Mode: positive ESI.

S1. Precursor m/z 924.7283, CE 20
259.2077 25
275.2034 57
395.2769 58 C23H39O5+
597.4819 100
609.4469 44
611.4547 93
611.4766 47 C35H65NO7+•
803.6316 34 C48H85NO8+•
871.6680 44
924.7241 30 C57H98NO8+ precursor
Identity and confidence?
Ion formula C57H98NO8+; adduct and structure open. Class: Glycerolipids. A better scan would help confirm this. Eluted at 331 s.

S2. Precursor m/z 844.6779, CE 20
280.2560 11
280.2682 14
659.5956 32 C43H79O4+ loss of C5H16NO4P
660.6124 13
664.6242 100 C42H82NO4+ loss of C6H13O4P
665.6213 28 C46H81O2+ loss of C2H14NO6P
682.6154 58 C45H80NO3+ loss of C3H15O5P
682.6434 32
683.6378 42 C46H83O3+ loss of C2H12NO5P
684.6177 10
Which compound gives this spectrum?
Best ion formula, uncertain: C48H95NO8P+. This spectrum alone may not be enough to confirm it. Eluted at 330 s.

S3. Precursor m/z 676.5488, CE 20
245.2194 14
263.2328 32
265.2357 15
377.2622 18
377.2766 15
378.2749 16 C23H38O4+•
379.2827 100 C23H39O4+
380.2743 26
380.2950 29
381.2994 40 C23H41O4+
Best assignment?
Best ion formula, uncertain: C41H74NO6+. Eluted at 329 s.

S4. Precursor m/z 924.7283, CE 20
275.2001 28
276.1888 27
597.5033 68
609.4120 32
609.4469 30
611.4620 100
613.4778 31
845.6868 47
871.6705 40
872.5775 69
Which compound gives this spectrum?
Ion formula C57H98NO8+; adduct and structure open. A better scan would help confirm this. Eluted at 331 s.

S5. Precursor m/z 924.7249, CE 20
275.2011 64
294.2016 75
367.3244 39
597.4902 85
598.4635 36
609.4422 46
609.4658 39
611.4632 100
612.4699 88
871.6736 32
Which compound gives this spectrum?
Ion formula C57H98NO8+; adduct and structure open. A better scan would help confirm this. Eluted at 330 s.

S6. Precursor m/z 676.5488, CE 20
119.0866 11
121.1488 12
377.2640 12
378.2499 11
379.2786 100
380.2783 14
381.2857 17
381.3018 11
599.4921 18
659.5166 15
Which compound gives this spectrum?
Ion formula C41H74NO6+; adduct and structure open. A better scan would help confirm this. Much of the strong signal is not assigned to this ion. Eluted at 330 s.

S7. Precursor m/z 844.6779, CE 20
280.2658 27
298.2585 44
659.5994 58 C43H79O4+ loss of C5H16NO4P
660.5899 22
664.6318 81
665.6094 50 C42H81O5+ loss of C6H14NO3P
682.6115 38 C45H80NO3+ loss of C3H15O5P
682.6413 100
683.6055 22
683.6344 22 C46H83O3+ loss of C2H12NO5P
Annotation?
Best ion formula, uncertain: C48H95NO8P+. This spectrum alone may not be enough to confirm it. Eluted at 330 s.

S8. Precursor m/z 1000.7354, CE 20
304.2578 29
304.2755 26
305.2657 30
306.2795 100 C20H36NO+
307.2773 15
597.4877 54
598.4052 14
598.5028 25 C35H68NO6+
599.4912 51
600.5063 33
Identity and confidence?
Likely formula C59H102NO9P ([M+H]+, ion C59H103NO9P+). Class: Glycerophospholipids. Eluted at 329 s.
Chance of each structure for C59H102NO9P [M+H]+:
CCC=CCC=CCC=CCCCCCCCC(=O)OC(COC(=O)CCCCCCCC=CCC=CCCCCC)COP(=O)(O)OCCNC(=O)CCCCCCCC=CCC=CCCCCC: 0.11
CCC=CCC=CCC=CCCCCCCCCCC(=O)OC(COC(=O)CCCCCCCC=CCC=CCCC)COP(=O)(O)OCCNC(=O)CCCCCCCC=CCC=CCCCCC: 0.05
CCC=CCC=CCC=CCCCCCCCCCC(=O)OCC(COP(=O)(O)OCCNC(=O)CCCCCCCC=CCC=CCCCCC)OC(=O)CCCCCCCC=CCC=CCCC: 0.04
something else: 0.80

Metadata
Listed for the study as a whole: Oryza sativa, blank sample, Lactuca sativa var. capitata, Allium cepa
MS platform: Waters Xevo G2 Q-Tof
Run details: organism: Glycine max; tissue: seed; cultivar: Tanbaguro
Study: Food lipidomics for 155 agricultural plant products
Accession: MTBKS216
